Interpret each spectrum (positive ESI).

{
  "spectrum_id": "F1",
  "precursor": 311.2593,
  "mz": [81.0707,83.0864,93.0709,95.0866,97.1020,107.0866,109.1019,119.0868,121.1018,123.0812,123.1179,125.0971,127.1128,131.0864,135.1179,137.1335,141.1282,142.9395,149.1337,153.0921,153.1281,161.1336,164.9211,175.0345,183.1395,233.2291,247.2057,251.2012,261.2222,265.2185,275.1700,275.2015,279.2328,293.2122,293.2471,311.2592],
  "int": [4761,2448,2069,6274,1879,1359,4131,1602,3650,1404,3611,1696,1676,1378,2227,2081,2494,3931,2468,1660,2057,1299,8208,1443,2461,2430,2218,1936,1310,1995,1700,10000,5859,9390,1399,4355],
  "ann": ["C6H9+","C6H11+","C7H9+","C7H11+","C7H13+","C8H11+","C8H13+","C9H11+","C9H13+","C8H11O+","C9H15+","C8H13O+","C8H15O+","C10H11+","C10H15+","C10H17+","C9H17O+","","C11H17+","C9H13O2+","C10H17O+","C12H17+","","","C11H19O2+","C17H29+","","","","C17H29O2+","","","","","","C19H35O3+ (precursor)"]
}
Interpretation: Best ion formula, uncertain: C19H35O3+. May be an in-source fragment. Estimated probability 0.66. The spectrum may be mixed. Retention 12.6 min. Collision energy 25.

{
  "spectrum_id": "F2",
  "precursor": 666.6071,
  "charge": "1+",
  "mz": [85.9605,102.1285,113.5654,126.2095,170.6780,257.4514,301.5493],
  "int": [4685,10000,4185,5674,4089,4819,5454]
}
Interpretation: Best ion formula, uncertain: C41H80NO5+. A better scan would help confirm this. Much of the strong signal is not assigned to this ion. Retention 12.6 min. Collision energy 25.

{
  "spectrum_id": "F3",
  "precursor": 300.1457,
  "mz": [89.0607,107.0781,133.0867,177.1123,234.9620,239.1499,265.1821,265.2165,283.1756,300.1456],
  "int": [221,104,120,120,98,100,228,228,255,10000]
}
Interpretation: Best ion formula, uncertain: C14H22NO6+. This spectrum alone may not be enough to confirm it. Retention 12.6 min. Collision energy 25.

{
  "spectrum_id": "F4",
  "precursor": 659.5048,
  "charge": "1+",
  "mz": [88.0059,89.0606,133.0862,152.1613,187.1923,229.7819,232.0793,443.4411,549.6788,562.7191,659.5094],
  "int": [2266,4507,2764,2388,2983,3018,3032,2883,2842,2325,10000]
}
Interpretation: Composition C39H72KO5+; not identified further. This ion alone may not settle the call. Retention 12.6 min. Collision energy 25.

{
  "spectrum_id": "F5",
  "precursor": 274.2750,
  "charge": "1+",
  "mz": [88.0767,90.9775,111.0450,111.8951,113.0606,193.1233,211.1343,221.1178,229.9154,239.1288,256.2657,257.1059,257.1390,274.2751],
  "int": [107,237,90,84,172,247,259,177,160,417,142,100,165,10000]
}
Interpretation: Best ion formula, uncertain: C16H36NO2+. Retention 12.6 min. Collision energy 25.

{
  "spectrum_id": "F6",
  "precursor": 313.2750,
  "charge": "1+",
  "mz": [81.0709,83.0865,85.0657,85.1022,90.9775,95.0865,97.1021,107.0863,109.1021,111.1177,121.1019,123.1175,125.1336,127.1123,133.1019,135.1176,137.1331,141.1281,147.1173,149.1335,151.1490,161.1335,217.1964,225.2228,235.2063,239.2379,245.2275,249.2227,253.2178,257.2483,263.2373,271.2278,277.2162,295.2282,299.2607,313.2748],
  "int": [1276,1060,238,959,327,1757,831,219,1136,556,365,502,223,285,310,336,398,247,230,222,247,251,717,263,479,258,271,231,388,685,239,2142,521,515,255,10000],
  "ann": ["C6H9+","C6H11+","C5H9O+","C6H13+","","C7H11+","C7H13+","C8H11+","C8H13+","C8H15+","C9H13+","C9H15+","C9H17+","C8H15O+","C10H13+","C10H15+","C10H17+","C9H17O+","C11H15+","C11H17+","C11H19+","C12H17+","C16H25+","C15H29O+","","","C18H29+","C17H29O+","C16H29O2+","","","","","","C18H35O3+","C19H37O3+ (precursor)"]
}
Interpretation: Composition C19H37O3+; not identified further. May be an in-source fragment. Estimated probability 0.99. Retention 12.5 min. Collision energy 25.

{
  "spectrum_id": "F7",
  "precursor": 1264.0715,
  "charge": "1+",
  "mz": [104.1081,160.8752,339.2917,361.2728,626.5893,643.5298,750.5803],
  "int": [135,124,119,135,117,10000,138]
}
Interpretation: Composition C78H144NaO10+; not identified further. This ion alone may not settle the call. Much of the strong signal is not assigned to this ion. Retention 12.6 min. Collision energy 25.

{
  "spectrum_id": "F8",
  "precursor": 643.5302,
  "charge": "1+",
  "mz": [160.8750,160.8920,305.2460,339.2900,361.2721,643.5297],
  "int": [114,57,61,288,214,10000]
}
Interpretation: Composition C39H72NaO5+; not identified further. A better scan would help confirm this. Retention 12.6 min. Collision energy 25.

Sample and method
Source: Mus musculus
Instrument: Thermo Q Exactive Plus Orbitrap
Study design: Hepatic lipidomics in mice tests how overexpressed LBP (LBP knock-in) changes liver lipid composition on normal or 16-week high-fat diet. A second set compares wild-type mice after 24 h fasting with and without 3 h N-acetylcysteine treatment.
Genotype: LBP overexpression knock-in (LBP KI/KI)
Material: liver
Treatment: high-fat diet
Method: positive mode, reversed phase C18
Time: 16 weeks
Title: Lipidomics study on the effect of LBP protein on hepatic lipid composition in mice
